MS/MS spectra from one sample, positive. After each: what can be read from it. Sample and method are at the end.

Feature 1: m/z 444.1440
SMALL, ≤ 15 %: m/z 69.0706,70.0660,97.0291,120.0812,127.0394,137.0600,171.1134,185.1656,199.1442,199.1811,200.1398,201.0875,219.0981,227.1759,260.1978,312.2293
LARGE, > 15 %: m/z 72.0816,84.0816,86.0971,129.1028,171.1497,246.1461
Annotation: [M+H]+ of C18H25N3O8S; a weak lead is COc1cc(CNC(CCC(=O)NC(CS)C(=O)NCC(=O)O)C(=O)O)ccc1O or something close to it. Likely class: Carboxylic acids and derivatives. This scan alone may not settle the call. RT = 6.6 min.
Peak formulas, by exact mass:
- 246.1461: C10H20N3O4+
- 227.1759: C12H23N2O2+
- 219.0981: C8H15N2O5+
- 201.0875: C8H13N2O4+
- 200.1398: C9H18N3O2+
- 199.1442: C10H19N2O2+
- 171.1497: C9H19N2O+
- 171.1134: C8H15N2O2+
- 137.0600: C8H9O2+
- 129.1028: C6H13N2O+
- 86.0971: C5H12N+
- 84.0816: C5H10N+
- 72.0816: C4H10N+
- 70.0660: C4H8N+

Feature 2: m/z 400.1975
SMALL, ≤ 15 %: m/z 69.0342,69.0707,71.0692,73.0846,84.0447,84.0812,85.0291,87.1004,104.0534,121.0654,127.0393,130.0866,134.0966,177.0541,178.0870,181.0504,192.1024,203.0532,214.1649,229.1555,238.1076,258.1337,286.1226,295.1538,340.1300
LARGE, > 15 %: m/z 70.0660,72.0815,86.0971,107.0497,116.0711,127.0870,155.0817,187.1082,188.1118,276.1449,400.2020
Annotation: Ion C19H30NO8+, likely [M+H]+ of C19H29NO8; structure open. This scan alone may not settle the call. RT = 6.3 min.
Peak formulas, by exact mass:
- 400.2020: precursor
- 276.1449: C12H22NO6+
- 192.1024: C11H14NO2+
- 181.0504: C9H9O4+
- 178.0870: C10H12NO2+
- 134.0966: C9H12N+
- 127.0393: C6H7O3+
- 121.0654: C8H9O+
- 116.0711: C5H10NO2+
- 107.0497: C7H7O+
- 86.0971: C5H12N+
- 85.0291: C4H5O2+
- 84.0812: C5H10N+
- 84.0447: C4H6NO+
- 72.0815: C4H10N+
- 70.0660: C4H8N+
- 69.0707: C5H9+

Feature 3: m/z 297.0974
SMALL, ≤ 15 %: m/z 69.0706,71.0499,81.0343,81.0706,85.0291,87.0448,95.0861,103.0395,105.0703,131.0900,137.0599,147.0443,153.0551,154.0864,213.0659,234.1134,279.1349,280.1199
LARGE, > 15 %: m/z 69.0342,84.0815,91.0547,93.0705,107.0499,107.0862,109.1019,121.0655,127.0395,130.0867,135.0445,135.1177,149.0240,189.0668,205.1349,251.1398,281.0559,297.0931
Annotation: Precursor loses C6H10O5 to 135.0445, C6H8O6 to 121.0655. Fragments with one fitting formula: 153.0551 C8H9O3+, 135.1177 C10H15+, 130.0867 C6H12NO2+, 127.0395 C6H7O3+, 121.0655 C8H9O+, 109.1019 C8H13+, 107.0862 C8H11+, 107.0499 C7H7O+, 105.0703 C8H9+, 103.0395 C4H7O3+, 95.0861 C7H11+, 93.0705 C7H9+, 91.0547 C7H7+, 87.0448 C4H7O2+, 85.0291 C4H5O2+, 84.0815 C5H10N+, 81.0706 C6H9+, 81.0343 C5H5O+, 71.0499 C4H7O+, 69.0706 C5H9+, 69.0342 C4H5O+. Commonly read as 91.0547 (benzyl or tropylium), 84.0815 (lysine or pipecolate immonium), though other structures fit. RT = 6.4 min

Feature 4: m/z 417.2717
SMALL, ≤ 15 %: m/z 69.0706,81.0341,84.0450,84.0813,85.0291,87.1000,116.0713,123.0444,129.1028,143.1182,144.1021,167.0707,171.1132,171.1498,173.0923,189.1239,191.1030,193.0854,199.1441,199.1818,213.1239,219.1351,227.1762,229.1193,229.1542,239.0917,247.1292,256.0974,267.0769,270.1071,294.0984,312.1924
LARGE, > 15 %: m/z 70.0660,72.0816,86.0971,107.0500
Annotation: Ion C19H37N4O6+, likely [M+H]+ of C19H36N4O6; structure open. RT = 6.3 min.
Peak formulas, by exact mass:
- 229.1193: C10H17N2O4+
- 227.1762: C12H23N2O2+
- 219.1351: C9H19N2O4+
- 213.1239: C10H17N2O3+
- 199.1818: C11H23N2O+
- 189.1239: C8H17N2O3+
- 173.0923: C7H13N2O3+
- 171.1498: C9H19N2O+
- 167.0707: C9H11O3+
- 144.1021: C7H14NO2+
- 143.1182: C7H15N2O+
- 129.1028: C6H13N2O+
- 123.0444: C7H7O2+
- 116.0713: C5H10NO2+
- 107.0500: C7H7O+
- 86.0971: C5H12N+
- 85.0291: C4H5O2+
- 84.0813: C5H10N+
- 84.0450: C4H6NO+
- 81.0341: C5H5O+
- 72.0816: C4H10N+
- 70.0660: C4H8N+
- 69.0706: C5H9+

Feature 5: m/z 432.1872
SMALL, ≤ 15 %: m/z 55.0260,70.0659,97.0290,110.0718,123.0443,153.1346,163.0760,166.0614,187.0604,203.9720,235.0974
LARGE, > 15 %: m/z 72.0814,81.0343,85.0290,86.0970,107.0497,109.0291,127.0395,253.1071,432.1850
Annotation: Fragments with one fitting formula: 127.0395 C6H7O3+, 123.0443 C7H7O2+, 110.0718 C5H8N3+, 109.0291 C6H5O2+, 107.0497 C7H7O+, 97.0290 C5H5O2+, 86.0970 C5H12N+, 85.0290 C4H5O2+, 81.0343 C5H5O+, 72.0814 C4H10N+, 70.0659 C4H8N+. Commonly read as 86.0970 (leucine or isoleucine immonium), though other structures fit. RT = 6.3 min

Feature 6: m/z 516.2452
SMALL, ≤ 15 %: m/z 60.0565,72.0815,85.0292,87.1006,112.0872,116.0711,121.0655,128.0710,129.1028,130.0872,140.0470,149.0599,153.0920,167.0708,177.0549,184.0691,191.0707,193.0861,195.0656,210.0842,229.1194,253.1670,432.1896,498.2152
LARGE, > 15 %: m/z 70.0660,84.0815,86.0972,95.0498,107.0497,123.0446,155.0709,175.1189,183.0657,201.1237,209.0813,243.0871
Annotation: Ion formula probably C24H38NO11+. RT = 6.3 min.
Peak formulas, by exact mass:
- 432.1896: C19H30NO10+ (loss of C5H8O)
- 243.0871: C11H15O6+
- 209.0813: C11H13O4+
- 195.0656: C10H11O4+
- 193.0861: C11H13O3+
- 191.0707: C11H11O3+
- 183.0657: C9H11O4+
- 177.0549: C10H9O3+
- 167.0708: C9H11O3+
- 155.0709: C8H11O3+
- 149.0599: C9H9O2+
- 140.0470: C7H8O3+•
- 123.0446: C7H7O2+
- 121.0655: C8H9O+
- 107.0497: C7H7O+
- 95.0498: C6H7O+

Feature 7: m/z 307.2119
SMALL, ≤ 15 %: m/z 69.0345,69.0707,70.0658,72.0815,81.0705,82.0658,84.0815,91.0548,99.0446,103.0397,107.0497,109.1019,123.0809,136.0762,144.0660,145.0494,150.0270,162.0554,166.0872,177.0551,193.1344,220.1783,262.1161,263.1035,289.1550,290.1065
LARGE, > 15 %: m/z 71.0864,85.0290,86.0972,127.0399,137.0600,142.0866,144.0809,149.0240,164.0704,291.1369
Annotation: Fragments with one fitting formula: 166.0872 C9H12NO2+, 142.0866 C7H12NO2+, 136.0762 C8H10NO+, 107.0497 C7H7O+, 103.0397 C4H7O3+, 99.0446 C5H7O2+, 91.0548 C7H7+, 86.0972 C5H12N+, 85.0290 C4H5O2+, 84.0815 C5H10N+, 82.0658 C5H8N+, 81.0705 C6H9+, 72.0815 C4H10N+, 71.0864 C5H11+, 70.0658 C4H8N+. Commonly read as 86.0972 (leucine or isoleucine immonium), though other structures fit. RT = 6.4 min

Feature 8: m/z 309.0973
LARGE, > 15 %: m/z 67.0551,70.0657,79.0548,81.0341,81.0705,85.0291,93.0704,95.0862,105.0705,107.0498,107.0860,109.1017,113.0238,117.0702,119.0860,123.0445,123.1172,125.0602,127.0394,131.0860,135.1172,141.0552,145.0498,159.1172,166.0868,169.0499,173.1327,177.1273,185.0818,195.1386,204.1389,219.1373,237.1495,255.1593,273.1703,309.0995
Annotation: Fragments with one fitting formula: 141.0552 C7H9O3+, 135.1172 C10H15+, 131.0860 C10H11+, 127.0394 C6H7O3+, 125.0602 C7H9O2+, 123.1172 C9H15+, 123.0445 C7H7O2+, 119.0860 C9H11+, 117.0702 C9H9+, 113.0238 C5H5O3+, 109.1017 C8H13+, 107.0860 C8H11+, 107.0498 C7H7O+, 105.0705 C8H9+, 95.0862 C7H11+, 93.0704 C7H9+, 85.0291 C4H5O2+, 81.0705 C6H9+, 81.0341 C5H5O+, 79.0548 C6H7+, 70.0657 C4H8N+. Commonly read as 70.0657 (proline immonium), though other structures fit. RT = 6.5 min

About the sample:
Organism or sample type: Cyrtopodium glutiniferum
Mass spectrometer: Q Exactive Plus
Preparation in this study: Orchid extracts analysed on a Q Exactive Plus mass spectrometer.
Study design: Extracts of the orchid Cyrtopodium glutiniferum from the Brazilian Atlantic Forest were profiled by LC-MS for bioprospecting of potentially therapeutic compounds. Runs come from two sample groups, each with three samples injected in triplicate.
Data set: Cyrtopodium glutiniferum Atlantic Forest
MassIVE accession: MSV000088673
